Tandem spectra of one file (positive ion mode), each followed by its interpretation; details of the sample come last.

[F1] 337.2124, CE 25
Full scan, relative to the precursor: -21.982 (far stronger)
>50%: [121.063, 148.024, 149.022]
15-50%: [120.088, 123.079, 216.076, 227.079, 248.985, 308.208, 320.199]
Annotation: The ion is C21H30NaO2+. Another ion of the same compound would help confirm this. Much of the strong signal is not assigned to this ion. Retention 8.0 min.

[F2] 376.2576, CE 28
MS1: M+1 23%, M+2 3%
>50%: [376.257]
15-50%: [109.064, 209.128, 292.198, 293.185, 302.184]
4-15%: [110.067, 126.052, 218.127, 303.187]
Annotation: Best ion formula, uncertain: C21H34N3O3+. Confidence 0.58. Retention 8.1 min.
Candidates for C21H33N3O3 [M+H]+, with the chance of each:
- 0.38 CC(C)(C)C(=O)Nc1cc(NC(=O)C(C)(C)C)cc(NC(=O)C(C)(C)C)c1
- 0.62 other
Assigned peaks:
- 109.064 C7H9O+
- 209.128 C11H17N2O2+
- 218.127 C12H16N3O+
- 293.185 C16H25N2O3+ loss of C5H9N
- 302.184 C17H24N3O2+ loss of C4H10O
- 376.257 C21H34N3O3+ (precursor)

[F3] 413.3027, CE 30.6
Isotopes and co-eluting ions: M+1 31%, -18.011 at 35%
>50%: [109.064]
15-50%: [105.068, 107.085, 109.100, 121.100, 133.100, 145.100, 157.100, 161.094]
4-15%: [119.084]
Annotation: Ion C27H41O3+, likely [M+H]+ of C27H40O3; structure open. A better scan would help confirm this. Confidence 0.81. Retention 8.1 min.
Assigned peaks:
- 107.085 C8H11+
- 109.064 C7H9O+
- 109.100 C8H13+
- 121.100 C9H13+
- 133.100 C10H13+
- 145.100 C11H13+
- 157.100 C12H13+
- 161.094 C11H13O+

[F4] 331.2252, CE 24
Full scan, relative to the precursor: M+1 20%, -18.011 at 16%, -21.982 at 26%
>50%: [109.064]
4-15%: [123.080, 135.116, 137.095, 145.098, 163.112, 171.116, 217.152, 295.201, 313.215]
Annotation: [M+H]+ of C21H30O3; probably hydroxyprogesterone, CC(=O)C1(O)CCC2C3CCC4=CC(=O)CCC4(C)C3CCC21C or a near isomer. Class: Steroids and steroid derivatives. A better scan would help confirm this. Confidence 0.75. Retention 8.2 min.
Candidates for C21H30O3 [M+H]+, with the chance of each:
- 0.40 hydroxyprogesterone, CC(=O)C1(O)CCC2C3CCC4=CC(=O)CCC4(C)C3CCC21C
- 0.08 CC(=O)C1(O)CC(C)C2C3CCC4=CC(=O)CCC4C3CCC21C
- 0.07 16alpha-hydroxyprogesterone, CC(=O)C1C(O)CC2C3CCC4=CC(=O)CCC4(C)C3CCC21C
- 0.05 CC12CCC(=O)C=C1CCC1C2CCC2(C)C1CCC21OC1(C)O
- 0.05 CCC12CCC3C4CCC(=O)C=C4CCC3C1CCC2(O)C(C)=O
- 0.35 other
Assigned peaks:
- 109.064 C7H9O+
- 123.080 C8H11O+
- 135.116 C10H15+
- 137.095 C9H13O+
- 171.116 C13H15+
- 313.215 C21H29O2+ loss of H2O

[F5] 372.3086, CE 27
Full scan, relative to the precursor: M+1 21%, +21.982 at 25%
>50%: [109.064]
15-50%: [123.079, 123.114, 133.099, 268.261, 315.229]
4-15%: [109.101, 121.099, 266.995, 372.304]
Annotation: Best ion formula, uncertain: C21H42NO4+. A better scan would help confirm this. Confidence 0.85. Retention 8.2 min.
Assigned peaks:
- 109.064 C7H9O+
- 109.101 C8H13+
- 123.079 C8H11O+
- 133.099 C10H13+
- 268.261 C17H34NO+

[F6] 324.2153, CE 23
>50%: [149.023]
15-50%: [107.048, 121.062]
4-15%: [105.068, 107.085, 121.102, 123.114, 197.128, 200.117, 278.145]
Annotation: Best ion formula, uncertain: C18H30NO4+. Class: Benzene and substituted derivatives. Confidence 0.88. Retention 8.2 min.
Assigned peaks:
- 105.068 C8H9+
- 107.048 C7H7O+
- 107.085 C8H11+
- 149.023 C8H5O3+

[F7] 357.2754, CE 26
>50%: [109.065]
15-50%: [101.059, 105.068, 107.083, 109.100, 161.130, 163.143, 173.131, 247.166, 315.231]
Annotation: The ion is C24H37O2+. A better scan would help confirm this. Much of the strong signal is not assigned to this ion. Retention 8.2 min.

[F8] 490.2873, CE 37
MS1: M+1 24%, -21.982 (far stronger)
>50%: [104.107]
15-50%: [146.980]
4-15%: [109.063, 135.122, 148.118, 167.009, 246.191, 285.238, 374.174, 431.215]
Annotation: Likely the lipid LPC 14:0 (C22H46NO7P, [M+Na]+). Confidence 0.77. Retention 8.2 min.
Assigned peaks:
- 104.107 C5H14NO+
- 109.063 C5H10NaO+
- 146.980 C2H5NaO4P+
- 431.215 C19H37NaO7P+ loss of C3H9N

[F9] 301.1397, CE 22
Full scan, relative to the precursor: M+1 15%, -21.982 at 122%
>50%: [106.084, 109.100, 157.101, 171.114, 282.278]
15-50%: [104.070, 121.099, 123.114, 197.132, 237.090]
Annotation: Best ion formula, uncertain: C16H22NaO4+. Retention 8.2 min.

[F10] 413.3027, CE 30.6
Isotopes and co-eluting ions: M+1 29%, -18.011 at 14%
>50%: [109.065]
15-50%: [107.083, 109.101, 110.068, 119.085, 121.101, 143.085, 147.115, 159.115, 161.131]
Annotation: Ion C27H41O3+, likely [M+H]+ of C27H40O3; structure open. Confidence 0.87. Retention 8.3 min.
Assigned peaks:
- 109.065 C7H9O+
- 109.101 C8H13+
- 119.085 C9H11+
- 121.101 C9H13+
- 143.085 C11H11+
- 159.115 C12H15+
- 161.131 C12H17+

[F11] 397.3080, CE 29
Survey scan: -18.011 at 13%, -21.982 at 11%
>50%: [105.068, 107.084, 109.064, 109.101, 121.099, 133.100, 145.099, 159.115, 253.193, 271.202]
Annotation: Ion C27H41O2+, likely [M+H]+ of C27H40O2; structure open. Confidence 0.72. Retention 8.3 min.
Candidates, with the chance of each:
- 0.10 diosgenin, CC1CCC2(OC1)OC1CC3C4CC=C5CC(O)CCC5(C)C4CCC3(C)C1C2C as [M+H-H2O]+
- 0.04 C=C(C)CCC1=C(C)C2C(CC3C4CC=C5CC(O)CCC5(C)C4CCC32C)O1 as [M+H]+
- 0.04 CC(C)C(=O)C=CC(C)C1CCC2C3CCC4CC(=O)C=CC4(C)C3CCC12C as [M+H]+ (in silico)
- 0.82 other
Assigned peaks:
- 105.068 C8H9+
- 109.064 C7H9O+
- 109.101 C8H13+
- 133.100 C10H13+
- 145.099 C11H13+
- 159.115 C12H15+
- 253.193 C19H25+

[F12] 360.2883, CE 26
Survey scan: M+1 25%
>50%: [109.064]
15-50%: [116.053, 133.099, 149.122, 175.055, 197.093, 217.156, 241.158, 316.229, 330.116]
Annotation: Best ion formula, uncertain: C23H38NO2+. Retention 8.3 min.

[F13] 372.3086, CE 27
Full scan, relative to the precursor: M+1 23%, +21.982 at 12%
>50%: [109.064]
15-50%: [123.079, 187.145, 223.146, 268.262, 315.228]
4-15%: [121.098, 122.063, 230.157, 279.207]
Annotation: Best ion formula, uncertain: C21H42NO4+. Confidence 0.63. Retention 8.3 min.
Assigned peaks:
- 109.064 C7H9O+
- 123.079 C8H11O+
- 268.262 C17H34NO+

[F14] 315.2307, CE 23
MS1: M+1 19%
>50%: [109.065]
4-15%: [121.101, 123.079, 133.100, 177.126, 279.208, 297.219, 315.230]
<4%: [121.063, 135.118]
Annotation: Tentatively progesterone, CC(=O)C1CCC2C3CCC4=CC(=O)CCC4(C)C3CCC12C (C21H30O2, [M+H]+). Class: Steroids and steroid derivatives. Confidence 0.58. Retention 8.4 min.
Candidates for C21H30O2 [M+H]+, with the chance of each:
- 0.58 progesterone, CC(=O)C1CCC2C3CCC4=CC(=O)CCC4(C)C3CCC12C
- 0.08 C=C1CCC(O)CC1=CC=C1CCCC2(C)C(C(C)=O)CCC12
- 0.07 CC(=O)C1CCC2C1CCC1(C)C2CCC2=CC(=O)CCC21C
- 0.04 CC(C)C12CCC3C(CCC4=CC(=O)CCC43C)C1CCC2=O
- 0.23 other
Assigned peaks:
- 109.065 C7H9O+
- 121.101 C9H13+
- 123.079 C8H11O+
- 133.100 C10H13+
- 177.126 C12H17O+
- 297.219 C21H29O+ loss of H2O
- 315.230 C21H31O2+ (precursor)

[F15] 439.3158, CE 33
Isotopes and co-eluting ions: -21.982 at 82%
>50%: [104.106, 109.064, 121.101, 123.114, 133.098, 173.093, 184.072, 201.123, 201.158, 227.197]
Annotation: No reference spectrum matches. Formula: undetermined. Fragments with one fitting formula: 121.101 C9H13+, 109.064 C7H9O+, 104.106 C5H14NO+. Commonly read as 104.106 (choline), though other structures fit. Retention 8.4 min.

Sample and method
Species: Homo sapiens
MS platform: Agilent 6550 QTOF
Method: RPLC positive mode
Material: follicular fluid
Clinical group: unexplained infertility
Sample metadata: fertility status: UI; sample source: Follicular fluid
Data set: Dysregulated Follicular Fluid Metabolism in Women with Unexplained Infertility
